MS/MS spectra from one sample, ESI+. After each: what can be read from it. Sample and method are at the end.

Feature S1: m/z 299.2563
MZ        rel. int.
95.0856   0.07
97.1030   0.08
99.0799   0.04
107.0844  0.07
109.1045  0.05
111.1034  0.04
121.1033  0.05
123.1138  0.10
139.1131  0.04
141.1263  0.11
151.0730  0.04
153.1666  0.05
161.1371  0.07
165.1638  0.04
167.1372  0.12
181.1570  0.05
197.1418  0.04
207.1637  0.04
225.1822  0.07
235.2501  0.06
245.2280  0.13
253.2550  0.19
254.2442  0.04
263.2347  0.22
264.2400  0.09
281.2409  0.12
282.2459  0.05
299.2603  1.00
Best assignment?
The ion is C18H35O3+. Elutes at 398 s.

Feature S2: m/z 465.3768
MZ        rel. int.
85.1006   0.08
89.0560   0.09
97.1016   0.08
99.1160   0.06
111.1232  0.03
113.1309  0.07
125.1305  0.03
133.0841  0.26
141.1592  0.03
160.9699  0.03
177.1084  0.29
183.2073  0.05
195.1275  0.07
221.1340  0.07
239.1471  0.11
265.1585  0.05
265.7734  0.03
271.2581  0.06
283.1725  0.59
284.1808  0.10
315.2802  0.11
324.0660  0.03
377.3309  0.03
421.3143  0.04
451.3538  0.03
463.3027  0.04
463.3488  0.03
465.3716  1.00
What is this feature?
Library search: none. No confident formula. By mass alone: 113.1309 C8H17+, 99.1160 C7H15+, 97.1016 C7H13+, 85.1006 C6H13+. Elutes at 399 s.

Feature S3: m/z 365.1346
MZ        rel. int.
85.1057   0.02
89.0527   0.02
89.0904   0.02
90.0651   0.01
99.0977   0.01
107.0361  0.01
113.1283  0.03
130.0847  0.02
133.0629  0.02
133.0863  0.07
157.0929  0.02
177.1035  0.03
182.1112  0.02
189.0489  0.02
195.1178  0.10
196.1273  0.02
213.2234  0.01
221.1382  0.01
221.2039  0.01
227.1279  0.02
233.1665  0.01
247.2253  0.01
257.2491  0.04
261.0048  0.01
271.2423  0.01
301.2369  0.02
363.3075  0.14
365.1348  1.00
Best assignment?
The ion is C20H22NaO5+. This ion alone may not settle the call. Elutes at 399 s.

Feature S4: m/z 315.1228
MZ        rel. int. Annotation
105.0322  0.13      C7H5O+ benzoyl
149.0000  0.04
149.0602  1.00      C9H9O2+ (*CCOC(=O)c1ccccc1)
150.0667  0.12
Identity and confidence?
Likely Diethylene glycol dibenzoate, O=C(OCCOCCOC(=O)c1ccccc1)c1ccccc1 (C18H18O5, [M+H]+). A better scan would help confirm this. Elutes at 400 s.
Candidates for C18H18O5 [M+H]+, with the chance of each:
0.86 Diethylene glycol dibenzoate, O=C(OCCOCCOC(=O)c1ccccc1)c1ccccc1
0.14 none of these

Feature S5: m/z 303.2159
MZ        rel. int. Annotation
89.0246   0.22      C3H5O3+
145.0860  1.00      C7H13O3+
146.0881  0.07
201.1498  0.12      C11H21O3+
What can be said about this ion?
Likely dibutyl 2-butoxybutanedioate, CCCCOC(=O)CC(OCCCC)C(=O)OCCCC (C16H30O5, [M+H]+). Elutes at 401 s.
Candidates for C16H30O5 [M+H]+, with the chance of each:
0.72 dibutyl 2-butoxybutanedioate, CCCCOC(=O)CC(OCCCC)C(=O)OCCCC
0.03 bis(2-methylpropyl) 2-(2-methylpropoxy)butanedioate, CC(C)COC(=O)CC(OCC(C)C)C(=O)OCC(C)C
0.25 none of these

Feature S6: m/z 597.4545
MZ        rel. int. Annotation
89.0601   0.08      C4H9O2+
117.0940  0.07
133.0868  0.46      C6H13O3+
177.1109  0.38      C8H17O4+
183.2151  0.06
221.1378  0.12      C10H21O5+
227.2376  0.05      C15H31O+
239.1421  0.04      C17H19O+
265.1708  0.06
271.2610  0.22      C17H35O2+
272.2699  0.05
283.1460  0.06
283.1747  0.09      C12H27O7+
299.2225  0.05      C17H31O4+
299.2583  0.13      C18H35O3+
300.2611  0.07
309.1910  0.06      C14H29O7+
315.2878  0.23      C19H39O3+
316.2979  0.04
325.1949  0.06
327.2066  0.08
353.2130  0.05
371.2314  0.05      C16H35O9+
415.1743  0.04
415.2544  0.35      C18H39O10+
416.2584  0.07
509.3999  0.04      C27H57O8+ (C4H8O2 lost)
597.4576  1.00      precursor
Identity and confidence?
Best ion formula, uncertain: C31H65O10+. Elutes at 402 s.
Candidates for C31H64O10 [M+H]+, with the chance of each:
0.24 CCCCCCCCCCCCCOCCOCCOCCOCCOCCOCCOCCOCCOCCO
0.06 CC(C)CCCCCCCCCCOCCOCCOCCOCCOCCOCCOCCOCCOCCO
0.03 CCCCCCCCCCC(C)COCCOCCOCCOCCOCCOCCOCCOCCOCCO
0.67 none of these

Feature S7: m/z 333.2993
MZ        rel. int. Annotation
85.1032   0.15
89.0580   0.19
90.0554   0.07
90.0658   0.06
91.0562   0.12
91.0756   0.07      C4H11O2+
99.1159   0.06      C7H15+
107.0700  0.05      C4H11O3+
111.1150  0.05
113.1324  0.06      C8H17+
127.1420  0.05
133.0627  0.06
133.0863  0.28
141.1613  0.07
145.0187  0.06
149.0674  0.06
150.0549  0.06
151.0970  1.00      C6H15O4+
152.1092  0.07
153.1030  0.05
183.2067  0.08
202.0803  0.07
227.2370  0.09      C15H31O+
240.2389  0.06
240.2787  0.10
277.0909  0.08
286.2639  0.05
333.3004  0.47      precursor
What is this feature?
C19H41O4+; most likely C19H40O4 as [M+H]+. No structure assigned. Class: Organooxygen compounds. Elutes at 402 s.
Candidates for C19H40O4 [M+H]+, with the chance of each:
0.40 2-[2-(2-tridecoxyethoxy)ethoxy]ethanol, CCCCCCCCCCCCCOCCOCCOCCO
0.04 2-[2-(2-tridecan-6-yloxyethoxy)ethoxy]ethanol, CCCCCCCC(CCCCC)OCCOCCOCCO
0.03 2-[2-[2-(2-pentyloctoxy)ethoxy]ethoxy]ethanol, CCCCCCC(CCCCC)COCCOCCOCCO
0.53 none of these

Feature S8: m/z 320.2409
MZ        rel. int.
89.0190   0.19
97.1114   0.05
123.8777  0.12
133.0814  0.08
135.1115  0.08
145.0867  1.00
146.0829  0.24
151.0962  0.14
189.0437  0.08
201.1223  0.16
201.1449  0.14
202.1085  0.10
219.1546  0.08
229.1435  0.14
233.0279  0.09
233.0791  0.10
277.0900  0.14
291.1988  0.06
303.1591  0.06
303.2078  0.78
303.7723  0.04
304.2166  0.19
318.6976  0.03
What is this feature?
The ion is C16H34NO5+. A better scan would help confirm this. Much of the strong signal is not assigned to this ion. Elutes at 403 s.

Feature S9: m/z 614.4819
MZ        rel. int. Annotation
89.0592   0.06      C4H9O2+
117.0918  0.03      C6H13O2+
125.1272  0.02
133.0848  0.13      C6H13O3+
177.0714  0.02      C14H9+
177.1106  0.06      C8H17O4+
178.1185  0.02
183.2116  0.03      C13H27+
283.1784  0.03
309.1971  0.02
311.2428  0.06
313.1899  0.02
315.2695  0.02      C22H35O+
325.1942  0.37
326.1933  0.05
327.1594  0.02
327.1926  0.03
395.1122  0.02
415.2228  0.02
415.2587  0.04
553.4075  0.03
554.4196  0.02
597.3527  0.03
597.4625  0.24      C31H65O10+ (NH3 lost)
598.4552  0.05      C30H64NO10+ (CH4 lost)
599.4635  0.03
611.4319  0.02
614.4797  1.00      precursor
What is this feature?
Best ion formula, uncertain: C31H68NO10+. Elutes at 403 s.
Candidates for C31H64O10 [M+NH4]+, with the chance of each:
0.29 CCCCCCCCCCCCCOCCOCCOCCOCCOCCOCCOCCOCCOCCO
0.06 CC(C)CCCCCCCCCCOCCOCCOCCOCCOCCOCCOCCOCCOCCO
0.65 none of these

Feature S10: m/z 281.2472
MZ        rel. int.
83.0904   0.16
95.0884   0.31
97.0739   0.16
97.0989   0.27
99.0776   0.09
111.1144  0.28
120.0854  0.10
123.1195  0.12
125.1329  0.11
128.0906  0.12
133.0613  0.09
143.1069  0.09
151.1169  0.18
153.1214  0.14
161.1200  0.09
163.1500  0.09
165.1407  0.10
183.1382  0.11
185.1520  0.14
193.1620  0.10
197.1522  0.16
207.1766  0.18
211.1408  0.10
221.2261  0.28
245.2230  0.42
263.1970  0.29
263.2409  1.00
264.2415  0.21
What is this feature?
The ion is C18H33O2+. Much of the strong signal is not assigned to this ion. Elutes at 406 s.

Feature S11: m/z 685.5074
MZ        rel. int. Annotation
89.0618   0.05
97.1003   0.08      C7H13+
117.0895  0.05      C6H13O2+
133.0881  0.36
161.1181  0.07      C8H17O3+
177.1118  0.38      C8H17O4+
178.1138  0.05
183.2113  0.18      C13H27+
221.1417  0.10
239.1536  0.10
265.1657  0.06      C12H25O6+
271.2615  0.18      C17H35O2+
283.1697  0.12      C19H23O2+
284.1838  0.05
309.1706  0.05      C17H25O5+
309.1954  0.07
315.2896  0.18      C19H39O3+
327.2032  0.05      C14H31O8+
353.2156  0.10      C16H33O8+
355.2796  0.24
445.1666  0.08
445.2325  0.43      C18H37O12+
446.2318  0.11
459.2858  0.08
485.2663  0.05
503.3068  0.23      C22H47O12+
683.4410  0.05
685.5093  1.00      precursor
What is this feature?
Best ion formula, uncertain: C35H73O12+. Elutes at 406 s.
Candidates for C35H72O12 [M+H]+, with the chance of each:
0.19 CCCCCCCCCCCCCOCCOCCOCCOCCOCCOCCOCCOCCOCCOCCOCCO
0.10 CC(C)CCCCCCCCCCOCCOCCOCCOCCOCCOCCOCCOCCOCCOCCOCCO
0.04 CCCCCCCOCCOCCOCCOCCOCCOCCOCCOCCOCCOCCOCCOCCCCCC
0.03 CCCCCCCCOCCOCCOCCOCCOCCOCCOCCOCCOCCOCCOCCOCCCCC
0.03 CCCCCCCCOCCOCCOCCOCCOCCOCCOCCOCCOCCOCCOCCOCC(C)CC
0.61 none of these

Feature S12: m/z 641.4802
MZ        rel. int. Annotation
89.0409   0.04
89.0618   0.13
117.0893  0.08      C6H13O2+
133.0858  0.39      C6H13O3+
134.0905  0.07
175.0959  0.06      C8H15O4+
177.1110  0.49      C8H17O4+
183.2102  0.11      C13H27+
221.1389  0.14      C10H21O5+
223.1561  0.05      C10H23O5+
265.1613  0.04      C19H21O+
271.2652  0.18      C17H35O2+
272.2681  0.09
283.1610  0.04
309.1914  0.06      C14H29O7+
315.2841  0.24
325.1961  0.12
326.1849  0.04
327.1912  0.04
337.1078  0.10
338.1100  0.04
353.2164  0.05      C16H33O8+
371.2281  0.07      C16H35O9+
397.2475  0.06      C18H37O9+
415.2497  0.05      C18H39O10+
459.2738  0.15
460.2791  0.05
641.4803  1.00      precursor
Identity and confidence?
C33H69O11+; most likely C33H68O11 as [M+H]+. No structure assigned. Class: Organooxygen compounds. Elutes at 407 s.
Candidates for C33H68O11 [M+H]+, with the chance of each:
0.17 C13-Alcohol-10-ethoxylate, CCCCCCCCCCCCCOCCOCCOCCOCCOCCOCCOCCOCCOCCOCCO
0.05 CC(C)CCCCCCCCCCOCCOCCOCCOCCOCCOCCOCCOCCOCCOCCO
0.78 none of these

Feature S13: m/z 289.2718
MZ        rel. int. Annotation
85.0914   0.14
85.1056   0.08
89.0345   0.07
89.0594   0.11
89.9903   0.06
97.1053   0.06
107.0337  0.11
107.0713  1.00      C4H11O3+
108.0622  0.06
113.1340  0.09      C8H17+
127.1468  0.14      C9H19+
137.0144  0.07
137.0600  0.05
141.1604  0.04
183.2086  0.14
191.1637  0.04      C10H23O3+ (C7H14 lost)
232.1172  0.04
271.2226  0.05
287.3004  0.04
Identity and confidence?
C17H37O3+; most likely C17H36O3 as [M+H]+. No structure assigned. A better scan would help confirm this. Elutes at 407 s.
Candidates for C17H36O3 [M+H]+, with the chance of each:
0.10 2-(2-tridecoxyethoxy)ethanol, CCCCCCCCCCCCCOCCOCCO
0.90 none of these

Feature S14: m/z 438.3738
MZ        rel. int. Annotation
89.0586   0.07
127.1144  0.04
133.0874  0.14
177.1120  0.04
195.0984  0.05
195.1212  0.04      C8H19O5+
221.1143  0.04
221.1416  0.03
239.1467  0.23      C10H23O6+
421.2819  0.07
421.3519  1.00      C23H49O6+ (NH3 lost)
422.3556  0.23
436.3614  0.03
438.3677  0.11
Annotation?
Best ion formula, uncertain: C23H52NO6+. Elutes at 407 s.
Candidates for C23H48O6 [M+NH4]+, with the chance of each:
0.22 2-[2-[2-[2-(2-tridecoxyethoxy)ethoxy]ethoxy]ethoxy]ethanol, CCCCCCCCCCCCCOCCOCCOCCOCCOCCO
0.78 none of these

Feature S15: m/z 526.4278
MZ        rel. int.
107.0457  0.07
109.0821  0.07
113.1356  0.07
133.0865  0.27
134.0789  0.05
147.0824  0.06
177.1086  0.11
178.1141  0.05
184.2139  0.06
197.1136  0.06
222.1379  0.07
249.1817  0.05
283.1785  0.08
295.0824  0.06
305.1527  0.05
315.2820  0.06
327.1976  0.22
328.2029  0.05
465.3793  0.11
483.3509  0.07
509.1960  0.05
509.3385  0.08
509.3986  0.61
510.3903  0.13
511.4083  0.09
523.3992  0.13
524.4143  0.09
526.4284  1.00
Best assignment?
Best ion formula, uncertain: C27H60NO8+. A better scan would help confirm this. Elutes at 407 s.

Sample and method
Source: Homo sapiens
MS platform: maXis
Preparation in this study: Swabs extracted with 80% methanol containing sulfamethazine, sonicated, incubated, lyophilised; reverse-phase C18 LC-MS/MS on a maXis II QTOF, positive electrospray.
Extract: 80% methanol
Clinical group: deceased
Material: skin swab
Treatment: decomposition of donor body outdoors
Method: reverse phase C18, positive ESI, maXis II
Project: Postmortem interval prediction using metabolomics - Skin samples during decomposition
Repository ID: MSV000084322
